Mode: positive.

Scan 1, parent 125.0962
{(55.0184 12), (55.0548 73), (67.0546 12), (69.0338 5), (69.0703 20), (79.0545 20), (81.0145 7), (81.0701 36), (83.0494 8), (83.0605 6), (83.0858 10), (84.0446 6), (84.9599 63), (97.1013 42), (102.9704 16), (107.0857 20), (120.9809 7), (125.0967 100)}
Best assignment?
Likely formula C8H12O ([M+H]+, ion C8H13O+). Confidence 0.78. tR 228 s.
Peak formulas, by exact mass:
  55.0184 = C3H3O+ (C5H10 lost)
  55.0548 = C4H7+ (C4H6O lost)
  67.0546 = C5H7+ (C3H6O lost)
  69.0338 = C4H5O+ (C4H8 lost)
  69.0703 = C5H9+ (C3H4O lost)
  79.0545 = C6H7+ (C2H6O lost)
  81.0701 = C6H9+ (C2H4O lost)
  83.0494 = C5H7O+ (C3H6 lost)
  83.0858 = C6H11+ (C2H2O lost)
  97.1013 = C7H13+ (CO lost)
  107.0857 = C8H11+ (H2O lost)
  125.0967 = C8H13O+ (precursor)

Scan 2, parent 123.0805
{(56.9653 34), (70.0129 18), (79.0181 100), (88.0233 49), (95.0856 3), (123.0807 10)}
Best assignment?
Likely formula C8H10O ([M+H]+, ion C8H11O+). Some main peaks are unassigned, so the spectrum may be mixed. tR 216 s.

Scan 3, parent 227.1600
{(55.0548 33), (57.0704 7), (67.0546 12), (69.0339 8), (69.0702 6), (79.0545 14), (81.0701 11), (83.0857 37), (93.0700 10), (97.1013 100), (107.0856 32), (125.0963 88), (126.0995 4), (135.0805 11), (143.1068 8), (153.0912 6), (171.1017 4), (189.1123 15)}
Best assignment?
Fragments with one fitting formula: 67.0546 C5H7+, 57.0704 C4H9+, 55.0548 C4H7+. No formula scored well. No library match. tR 228 s.

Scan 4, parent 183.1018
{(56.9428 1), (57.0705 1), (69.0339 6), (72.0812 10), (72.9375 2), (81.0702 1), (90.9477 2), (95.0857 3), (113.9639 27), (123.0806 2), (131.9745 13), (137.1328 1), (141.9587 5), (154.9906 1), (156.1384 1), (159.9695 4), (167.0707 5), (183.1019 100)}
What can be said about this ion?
Reads as inorganic or metal-containing ion. Confidence 0.80. tR 224 s.

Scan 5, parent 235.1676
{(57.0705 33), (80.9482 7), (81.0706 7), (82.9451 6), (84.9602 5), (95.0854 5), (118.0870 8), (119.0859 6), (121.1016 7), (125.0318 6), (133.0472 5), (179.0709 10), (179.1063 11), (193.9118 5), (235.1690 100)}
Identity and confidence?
Losses from the precursor: C4H8 to 179.1063. Fragments with one fitting formula: 118.0870 C5H12NO2+, 95.0854 C7H11+, 81.0706 C6H9+, 57.0705 C4H9+. No formula scored well. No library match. tR 221 s.

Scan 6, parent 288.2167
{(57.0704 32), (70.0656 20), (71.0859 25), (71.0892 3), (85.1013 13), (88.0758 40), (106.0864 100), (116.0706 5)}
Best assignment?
Best ion formula, uncertain: C15H30NO4+. This scan alone may not settle the call. Confidence 0.84. tR 216 s.
Peak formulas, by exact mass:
  57.0704 = C4H9+
  70.0656 = C4H8N+
  71.0859 = C5H11+
  85.1013 = C6H13+
  88.0758 = C4H10NO+
  106.0864 = C4H12NO2+
  116.0706 = C5H10NO2+

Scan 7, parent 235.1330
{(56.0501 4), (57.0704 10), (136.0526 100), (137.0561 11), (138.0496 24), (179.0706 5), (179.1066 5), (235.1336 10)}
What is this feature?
Best ion formula, uncertain: C14H19O3+. Confidence 0.89. tR 225 s.
Peak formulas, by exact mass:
  57.0704 = C4H9+
  136.0526 = C8H8O2+•
  179.0706 = C10H11O3+ (C4H8 lost)
  179.1066 = C11H15O2+ (C3H4O lost)
  235.1336 = C14H19O3+ (precursor)
Possible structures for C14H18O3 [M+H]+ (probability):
  5-butoxy-4-methoxy-2,3-dihydroinden-1-one, CCCCOc1ccc2c(c1OC)CCC2=O (0.24)
  1-(4-acetylphenoxy)-3,3-dimethylbutan-2-one, CC(=O)c1ccc(OCC(=O)C(C)(C)C)cc1 (0.09)
  other (0.67)

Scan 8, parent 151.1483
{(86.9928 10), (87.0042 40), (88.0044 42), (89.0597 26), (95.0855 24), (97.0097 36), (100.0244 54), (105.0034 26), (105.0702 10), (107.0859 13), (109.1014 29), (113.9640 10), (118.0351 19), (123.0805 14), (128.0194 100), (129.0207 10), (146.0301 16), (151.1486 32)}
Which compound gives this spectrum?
Composition C11H19+; not identified further. This scan alone may not settle the call. Some main peaks are unassigned, so the spectrum may be mixed. tR 221 s.

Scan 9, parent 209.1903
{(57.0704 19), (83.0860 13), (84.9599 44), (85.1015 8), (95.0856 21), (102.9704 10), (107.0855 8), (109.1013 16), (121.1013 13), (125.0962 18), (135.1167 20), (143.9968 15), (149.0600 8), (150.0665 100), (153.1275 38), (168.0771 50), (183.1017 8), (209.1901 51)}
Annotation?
Composition C14H25O+; not identified further. tR 225 s.

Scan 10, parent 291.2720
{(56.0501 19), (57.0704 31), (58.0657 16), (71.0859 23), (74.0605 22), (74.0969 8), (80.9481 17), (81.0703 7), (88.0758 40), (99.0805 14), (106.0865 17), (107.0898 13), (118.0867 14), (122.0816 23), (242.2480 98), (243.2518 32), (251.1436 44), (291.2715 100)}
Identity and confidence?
Best ion formula, uncertain: C16H36NO3+. The selected precursor is its M+1 isotope peak. Confidence 0.73. tR 213 s.

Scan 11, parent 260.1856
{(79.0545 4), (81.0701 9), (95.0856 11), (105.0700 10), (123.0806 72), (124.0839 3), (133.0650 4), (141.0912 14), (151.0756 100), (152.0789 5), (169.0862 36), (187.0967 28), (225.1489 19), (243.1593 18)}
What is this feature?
Likely formula C13H22O4 ([M+NH4]+, ion C13H26NO4+). Confidence 0.99. tR 215 s.
Peak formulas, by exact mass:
  81.0701 = C6H9+
  95.0856 = C7H11+
  105.0700 = C8H9+
  123.0806 = C8H11O+
  141.0912 = C8H13O2+
  187.0967 = C9H15O4+ (C4H11N lost)
  225.1489 = C13H21O3+ (H2O + NH3 lost)
  243.1593 = C13H23O4+ (NH3 lost)

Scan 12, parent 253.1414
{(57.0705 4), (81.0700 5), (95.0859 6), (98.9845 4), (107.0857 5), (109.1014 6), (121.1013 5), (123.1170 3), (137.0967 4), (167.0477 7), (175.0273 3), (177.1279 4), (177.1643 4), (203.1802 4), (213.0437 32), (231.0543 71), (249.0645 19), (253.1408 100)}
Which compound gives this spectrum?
Best ion formula, uncertain: C12H22NaO4+. This scan alone may not settle the call. tR 213 s.

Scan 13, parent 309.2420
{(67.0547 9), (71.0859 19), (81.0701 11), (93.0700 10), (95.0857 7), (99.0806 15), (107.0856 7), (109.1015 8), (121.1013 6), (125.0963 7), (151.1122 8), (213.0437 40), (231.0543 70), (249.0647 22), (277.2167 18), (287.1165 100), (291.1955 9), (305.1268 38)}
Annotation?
Composition C19H33O3+; not identified further. This scan alone may not settle the call. Some main peaks are unassigned, so the spectrum may be mixed. tR 214 s.

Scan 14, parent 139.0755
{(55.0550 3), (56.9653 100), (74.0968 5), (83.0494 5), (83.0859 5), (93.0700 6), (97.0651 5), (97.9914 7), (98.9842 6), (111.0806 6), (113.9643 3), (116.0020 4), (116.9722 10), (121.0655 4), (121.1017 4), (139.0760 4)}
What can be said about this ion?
Composition C8H11O2+; not identified further. This scan alone may not settle the call. Some main peaks are unassigned, so the spectrum may be mixed. tR 215 s.

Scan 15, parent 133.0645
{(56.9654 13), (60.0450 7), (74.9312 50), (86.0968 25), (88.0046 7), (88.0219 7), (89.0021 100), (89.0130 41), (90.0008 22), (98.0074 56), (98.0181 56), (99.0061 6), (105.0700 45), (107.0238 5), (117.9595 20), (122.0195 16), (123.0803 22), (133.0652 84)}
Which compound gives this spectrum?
Losses from the precursor: CO to 105.0700. Fragments with one fitting formula: 105.0700 C8H9+, 86.0968 C5H12N+. Commonly read as 86.0968 (leucine or isoleucine immonium), though other structures fit. No formula scored well. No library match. tR 220 s.

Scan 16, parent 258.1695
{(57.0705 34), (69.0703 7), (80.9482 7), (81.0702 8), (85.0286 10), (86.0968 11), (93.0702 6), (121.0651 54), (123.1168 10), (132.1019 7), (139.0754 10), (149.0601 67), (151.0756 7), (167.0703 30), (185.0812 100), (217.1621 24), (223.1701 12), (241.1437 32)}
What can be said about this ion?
Likely formula C13H20O4 ([M+NH4]+, ion C13H24NO4+). Confidence 0.80. tR 210 s.
Peak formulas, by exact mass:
  57.0705 = C4H9+
  69.0703 = C5H9+
  81.0702 = C6H9+
  85.0286 = C4H5O2+
  93.0702 = C7H9+
  121.0651 = C8H9O+
  123.1168 = C9H15+
  139.0754 = C8H11O2+
  185.0812 = C9H13O4+ (C4H11N lost)
  241.1437 = C13H21O4+ (NH3 lost)

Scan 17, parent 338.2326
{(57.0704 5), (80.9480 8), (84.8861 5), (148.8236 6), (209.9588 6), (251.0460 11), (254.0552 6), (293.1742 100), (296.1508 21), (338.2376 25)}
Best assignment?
Best ion formula, uncertain: C19H32NO4+. This scan alone may not settle the call. Confidence 0.78. tR 222 s.
Peak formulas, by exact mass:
  57.0704 = C4H9+
  293.1742 = C17H25O4+ (C2H7N lost)

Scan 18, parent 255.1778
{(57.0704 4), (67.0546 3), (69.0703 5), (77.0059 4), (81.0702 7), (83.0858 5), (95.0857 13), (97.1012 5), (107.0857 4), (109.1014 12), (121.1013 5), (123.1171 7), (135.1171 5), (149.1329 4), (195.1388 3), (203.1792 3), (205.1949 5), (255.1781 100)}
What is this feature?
Best ion formula, uncertain: C15H27OS+. Confidence 0.76. tR 228 s.
Peak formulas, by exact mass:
  57.0704 = C4H9+
  67.0546 = C5H7+
  69.0703 = C5H9+
  77.0059 = C2H5OS+
  81.0702 = C6H9+
  83.0858 = C6H11+
  95.0857 = C7H11+
  97.1012 = C7H13+
  107.0857 = C8H11+
  109.1014 = C8H13+
  121.1013 = C9H13+
  123.1171 = C9H15+
  135.1171 = C10H15+
  149.1329 = C11H17+
  203.1792 = C15H23+ (H4OS lost)
  205.1949 = C15H25+ (H2OS lost)
  255.1781 = C15H27OS+ (precursor)

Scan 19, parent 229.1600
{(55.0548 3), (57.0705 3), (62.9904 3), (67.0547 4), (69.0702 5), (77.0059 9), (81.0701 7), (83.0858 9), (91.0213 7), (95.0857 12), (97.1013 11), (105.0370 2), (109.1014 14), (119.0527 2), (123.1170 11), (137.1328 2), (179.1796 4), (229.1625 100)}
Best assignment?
Best ion formula, uncertain: C13H25OS+. Confidence 0.85. tR 216 s.
Peak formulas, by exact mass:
  55.0548 = C4H7+
  57.0705 = C4H9+
  62.9904 = CH3OS+
  67.0547 = C5H7+
  69.0702 = C5H9+
  77.0059 = C2H5OS+
  81.0701 = C6H9+
  83.0858 = C6H11+
  91.0213 = C3H7OS+
  95.0857 = C7H11+
  97.1013 = C7H13+
  105.0370 = C4H9OS+
  109.1014 = C8H13+
  119.0527 = C5H11OS+
  123.1170 = C9H15+
  137.1328 = C10H17+ (C3H8OS lost)
  179.1796 = C13H23+ (H2OS lost)
  229.1625 = C13H25OS+ (precursor)

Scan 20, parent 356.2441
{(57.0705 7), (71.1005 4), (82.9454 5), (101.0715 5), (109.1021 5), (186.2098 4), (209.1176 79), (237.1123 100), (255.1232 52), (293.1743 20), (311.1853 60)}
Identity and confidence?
Likely formula C19H30O5 ([M+NH4]+, ion C19H34NO5+). Confidence 0.87. tR 218 s.
Peak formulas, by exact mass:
  57.0705 = C4H9+
  109.1021 = C8H13+
  209.1176 = C12H17O3+
  255.1232 = C13H19O5+
  293.1743 = C17H25O4+ (C2H9NO lost)
  311.1853 = C17H27O5+ (C2H7N lost)

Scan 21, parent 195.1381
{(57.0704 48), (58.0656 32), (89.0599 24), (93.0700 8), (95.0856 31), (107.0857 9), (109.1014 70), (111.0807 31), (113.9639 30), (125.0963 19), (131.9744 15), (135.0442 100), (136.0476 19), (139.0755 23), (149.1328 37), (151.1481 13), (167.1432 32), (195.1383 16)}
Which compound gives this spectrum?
Composition C12H19O2+; not identified further. Confidence 1.00. tR 221 s.
Peak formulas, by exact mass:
  57.0704 = C4H9+
  93.0700 = C7H9+
  95.0856 = C7H11+
  107.0857 = C8H11+ (C4H8O2 lost)
  109.1014 = C8H13+ (C4H6O2 lost)
  111.0807 = C7H11O+ (C5H8O lost)
  125.0963 = C8H13O+ (C4H6O lost)
  139.0755 = C8H11O2+ (C4H8 lost)
  149.1328 = C11H17+ (CH2O2 lost)
  151.1481 = C11H19+ (CO2 lost)
  167.1432 = C11H19O+ (CO lost)
  195.1383 = C12H19O2+ (precursor)

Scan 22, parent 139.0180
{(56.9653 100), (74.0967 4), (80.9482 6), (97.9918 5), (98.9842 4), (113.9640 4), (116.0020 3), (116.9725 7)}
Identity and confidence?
Reads as inorganic or metal-containing ion. Confidence 0.80. tR 222 s.

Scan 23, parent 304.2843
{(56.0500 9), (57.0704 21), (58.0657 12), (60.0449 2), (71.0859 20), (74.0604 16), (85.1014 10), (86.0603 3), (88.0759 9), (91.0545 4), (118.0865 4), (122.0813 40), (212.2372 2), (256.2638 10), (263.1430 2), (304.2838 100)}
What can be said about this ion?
Likely formula C17H37NO3 ([M+H]+, ion C17H38NO3+). Likely class: Organonitrogen compounds. Confidence 0.83. tR 216 s.
Peak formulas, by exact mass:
  56.0500 = C3H6N+
  57.0704 = C4H9+
  58.0657 = C3H8N+
  71.0859 = C5H11+
  74.0604 = C3H8NO+
  85.1014 = C6H13+
  86.0603 = C4H8NO+
  88.0759 = C4H10NO+
  91.0545 = C7H7+
  118.0865 = C5H12NO2+
  122.0813 = C4H12NO3+
  212.2372 = C14H30N+ (C3H8O3 lost)
  256.2638 = C16H34NO+ (CH4O2 lost)
  304.2838 = C17H38NO3+ (precursor)
Possible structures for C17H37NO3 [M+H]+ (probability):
  N,N-bis(2-hydroxyethyl)tridecan-1-amine oxide, CCCCCCCCCCCCC[N+]([O-])(CCO)CCO (0.49)
  other (0.51)

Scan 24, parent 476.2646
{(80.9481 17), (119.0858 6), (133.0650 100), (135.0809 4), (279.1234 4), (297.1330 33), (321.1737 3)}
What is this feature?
Best ion formula, uncertain: C26H38NO7+. Confidence 0.52. tR 220 s.
Peak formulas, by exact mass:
  119.0858 = C9H11+
  133.0650 = C9H9O+
  297.1330 = C15H21O6+

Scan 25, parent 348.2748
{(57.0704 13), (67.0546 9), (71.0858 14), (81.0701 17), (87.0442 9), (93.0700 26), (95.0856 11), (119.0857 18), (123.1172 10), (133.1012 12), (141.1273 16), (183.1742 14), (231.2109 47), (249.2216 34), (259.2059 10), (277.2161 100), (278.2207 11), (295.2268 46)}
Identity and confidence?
Tentatively the lipid FA 18:1;O3 (C18H34O5, [M+NH4]+). Confidence 0.50. tR 226 s.
Peak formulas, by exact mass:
  57.0704 = C4H9+
  67.0546 = C5H7+
  71.0858 = C5H11+
  81.0701 = C6H9+
  87.0442 = C4H7O2+
  93.0700 = C7H9+
  95.0856 = C7H11+
  119.0857 = C9H11+
  123.1172 = C9H15+
  133.1012 = C10H13+
  141.1273 = C9H17O+
  183.1742 = C12H23O+
  231.2109 = C17H27+
  249.2216 = C17H29O+ (CH9NO4 lost)
  259.2059 = C18H27O+ (H11NO4 lost)
  277.2161 = C18H29O2+ (H9NO3 lost)
  295.2268 = C18H31O3+ (2 H2O + NH3 lost)

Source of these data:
Source given for the study: environmental samples
Acquired on: Q Exactive
Preparation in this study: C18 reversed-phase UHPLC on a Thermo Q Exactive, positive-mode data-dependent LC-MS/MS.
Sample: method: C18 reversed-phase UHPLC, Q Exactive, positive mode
Project: EMP 500 Metabolomics
